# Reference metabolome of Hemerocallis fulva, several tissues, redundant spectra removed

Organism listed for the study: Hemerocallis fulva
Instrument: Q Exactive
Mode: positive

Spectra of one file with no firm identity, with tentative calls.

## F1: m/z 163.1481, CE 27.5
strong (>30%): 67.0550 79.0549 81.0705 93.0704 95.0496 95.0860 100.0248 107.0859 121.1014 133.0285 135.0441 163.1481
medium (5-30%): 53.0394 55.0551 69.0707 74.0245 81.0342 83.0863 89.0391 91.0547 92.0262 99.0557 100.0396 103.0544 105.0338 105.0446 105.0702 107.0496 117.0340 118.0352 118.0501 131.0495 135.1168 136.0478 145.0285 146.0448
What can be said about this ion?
Composition C12H19+; not identified further. Confidence 1.00.
Fragment ions: 53.0394 = C4H5+ loss of C8H14; 55.0551 = C4H7+ loss of C8H12; 67.0550 = C5H7+ loss of C7H12; 69.0707 = C5H9+ loss of C7H10; 79.0549 = C6H7+ loss of C6H12; 81.0705 = C6H9+ loss of C6H10; 83.0863 = C6H11+ loss of C6H8; 91.0547 = C7H7+ loss of C5H12; 93.0704 = C7H9+ loss of C5H10; 95.0860 = C7H11+ loss of C5H8; 105.0702 = C8H9+ loss of C4H10; 107.0859 = C8H11+ loss of C4H8; 121.1014 = C9H13+ loss of C3H6; 135.1168 = C10H15+ loss of C2H4; 163.1481 = C12H19+ (precursor)

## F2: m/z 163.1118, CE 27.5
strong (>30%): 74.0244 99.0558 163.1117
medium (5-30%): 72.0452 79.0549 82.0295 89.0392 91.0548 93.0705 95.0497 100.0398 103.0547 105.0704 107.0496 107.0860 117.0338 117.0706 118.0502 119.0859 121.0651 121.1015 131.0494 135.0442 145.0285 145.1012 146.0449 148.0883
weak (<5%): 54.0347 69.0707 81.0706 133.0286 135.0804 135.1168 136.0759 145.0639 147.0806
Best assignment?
Tentative composition C11H15O+.

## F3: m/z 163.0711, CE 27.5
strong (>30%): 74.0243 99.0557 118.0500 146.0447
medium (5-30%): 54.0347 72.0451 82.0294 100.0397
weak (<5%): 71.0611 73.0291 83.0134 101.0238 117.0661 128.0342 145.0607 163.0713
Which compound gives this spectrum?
[M+H]+ of C5H10N2O4; best candidate, uncertain: 2-amino-4-carbamoyl-4-hydroxybutanoic acid, NC(=O)C(O)CC(N)C(=O)O. Confidence 0.54.
Fragment ions: 54.0347 = C3H4N+ loss of C2H7NO4; 72.0451 = C3H6NO+ loss of C2H5NO3; 74.0243 = C2H4NO2+ loss of C3H7NO2; 82.0294 = C4H4NO+ loss of CH7NO3; 99.0557 = C4H7N2O+ loss of CH2O2 + H2O; 100.0397 = C4H6NO2+ loss of CH5NO2; 118.0500 = C4H8NO3+ loss of CH3NO; 146.0447 = C5H8NO4+ loss of NH3; 163.0713 = C5H11N2O4+ (precursor)
Structure candidates for C5H10N2O4 [M+H]+, most likely first: 2-amino-4-carbamoyl-4-hydroxybutanoic acid, NC(=O)C(O)CC(N)C(=O)O, p=54%; not listed, p=46%

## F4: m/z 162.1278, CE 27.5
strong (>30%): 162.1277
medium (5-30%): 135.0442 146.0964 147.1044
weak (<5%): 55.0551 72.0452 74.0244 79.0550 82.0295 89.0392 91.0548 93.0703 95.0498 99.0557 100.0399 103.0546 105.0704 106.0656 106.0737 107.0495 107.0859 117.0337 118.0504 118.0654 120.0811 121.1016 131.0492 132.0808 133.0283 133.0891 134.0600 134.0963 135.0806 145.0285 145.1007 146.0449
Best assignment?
Ion C11H16N+, likely [M+H]+ of C11H15N; structure open. Confidence 0.79.
Fragment ions: 79.0550 = C6H7+ loss of C5H9N; 89.0392 = C7H5+ loss of C4H11N; 91.0548 = C7H7+ loss of C4H9N; 93.0703 = C7H9+ loss of C4H7N; 103.0546 = C8H7+ loss of C3H9N; 105.0704 = C8H9+ loss of C3H7N; 106.0656 = C7H8N+ loss of C4H8; 107.0859 = C8H11+ loss of C3H5N; 118.0654 = C8H8N+ loss of C3H8; 132.0808 = C9H10N+ loss of C2H6; 146.0964 = C10H12N+ loss of CH4; 147.1044 = C10H13N+•; 162.1277 = C11H16N+ (precursor)

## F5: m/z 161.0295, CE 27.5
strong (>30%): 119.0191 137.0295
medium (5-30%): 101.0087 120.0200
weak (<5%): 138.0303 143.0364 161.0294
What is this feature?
Reads as magnesium adduct ion (MgC4H9O5+). Confidence 0.83.

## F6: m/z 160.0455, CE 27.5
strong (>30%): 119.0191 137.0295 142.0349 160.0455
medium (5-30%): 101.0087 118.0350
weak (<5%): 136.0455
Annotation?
Reads as magnesium adduct ion (MgC4H10NO4+). Confidence 0.59.

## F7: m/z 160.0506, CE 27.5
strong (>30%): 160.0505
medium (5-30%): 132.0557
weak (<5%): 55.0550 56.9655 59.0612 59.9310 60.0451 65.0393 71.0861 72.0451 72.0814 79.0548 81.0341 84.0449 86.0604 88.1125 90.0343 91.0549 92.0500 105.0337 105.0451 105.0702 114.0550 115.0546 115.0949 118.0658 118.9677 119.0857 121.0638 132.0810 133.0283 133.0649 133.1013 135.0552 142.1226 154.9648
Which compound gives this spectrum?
Ion C8H6N3O+, likely [M+H]+ of C8H5N3O; structure open. Confidence 0.73.
Fragment ions: 65.0393 = C5H5+ loss of C3HN3O; 90.0343 = C6H4N+ loss of C2H2N2O; 92.0500 = C6H6N+ loss of C2N2O; 105.0451 = C6H5N2+ loss of C2HNO; 132.0557 = C7H6N3+ loss of CO; 160.0505 = C8H6N3O+ (precursor)
Structure candidates for C8H5N3O [M+H]+, most likely first: 2-isocyanato-1H-benzimidazole, O=C=Nc1nc2ccccc2[nH]1, p=9%; N=C1N=c2ccccc2=NC1=O (in silico), p=3%; not listed, p=88%

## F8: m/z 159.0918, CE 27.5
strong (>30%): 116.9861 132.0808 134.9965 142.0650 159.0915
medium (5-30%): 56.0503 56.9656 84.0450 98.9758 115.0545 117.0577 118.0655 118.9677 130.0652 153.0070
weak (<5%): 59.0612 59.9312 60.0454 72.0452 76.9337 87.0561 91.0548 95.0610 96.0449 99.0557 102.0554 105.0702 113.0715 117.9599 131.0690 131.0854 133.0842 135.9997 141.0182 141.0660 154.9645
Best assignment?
Tentative composition C10H11N2+. Confidence 0.68.
Fragment ions: 56.0503 = C3H6N+ loss of C7H5N; 59.0612 = C2H7N2+ loss of C8H4; 115.0545 = C9H7+ loss of CH4N2; 117.0577 = C8H7N+•; 118.0655 = C8H8N+ loss of C2H3N; 130.0652 = C9H8N+ loss of CH3N; 132.0808 = C9H10N+ loss of HCN; 142.0650 = C10H8N+ loss of NH3; 159.0915 = C10H11N2+ (precursor)
Structure candidates for C10H10N2 [M+H]+, most likely first: 1,2,3,4-tetrahydropyrrolo[2,3-b]indole, c1ccc2c3c([nH]c2c1)NCC3, p=9%; 2-(1H-indol-3-yl)ethanimine, N=CCc1c[nH]c2ccccc12, p=5%; not listed, p=86%
